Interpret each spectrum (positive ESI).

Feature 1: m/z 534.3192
above 30% of base peak | 184.0732 [C5H15NO4P+]
5-30% | 104.1074 [C5H14NO+]; 518.3290; 534.3184 [C26H49NO8P+ precursor]
below 5% | 86.0972; 105.1119; 125.0002; 185.0750; 258.1172; 277.2158; 516.3088
Interpretation: Probably PC 18:2, C26H48NO8P, as [M+H]+. Elutes at 336 s.

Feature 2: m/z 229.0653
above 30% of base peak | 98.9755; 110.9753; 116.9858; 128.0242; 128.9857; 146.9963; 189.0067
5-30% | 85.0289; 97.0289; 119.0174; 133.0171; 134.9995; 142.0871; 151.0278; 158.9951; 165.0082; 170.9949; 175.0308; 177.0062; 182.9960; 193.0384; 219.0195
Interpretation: Fragments with one fitting formula: 97.0289 C5H5O2+, 85.0289 C4H5O2+. Elutes at 22 s.

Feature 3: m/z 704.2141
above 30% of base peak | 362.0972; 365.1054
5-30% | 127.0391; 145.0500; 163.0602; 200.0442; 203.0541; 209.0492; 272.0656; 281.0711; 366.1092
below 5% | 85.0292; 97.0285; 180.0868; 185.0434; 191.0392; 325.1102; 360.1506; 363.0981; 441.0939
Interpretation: Fragments with one fitting formula: 163.0602 C6H11O5+, 145.0500 C6H9O4+, 127.0391 C6H7O3+. Elutes at 24 s.

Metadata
Source given for the study: food metagenome
Instrument: maXis
Preparation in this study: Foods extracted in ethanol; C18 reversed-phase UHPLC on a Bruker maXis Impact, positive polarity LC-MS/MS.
Material: food
Method: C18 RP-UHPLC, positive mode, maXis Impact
Extract: ethanol
Dose: 10x dilution
Title: FOOD Project - Plate 1
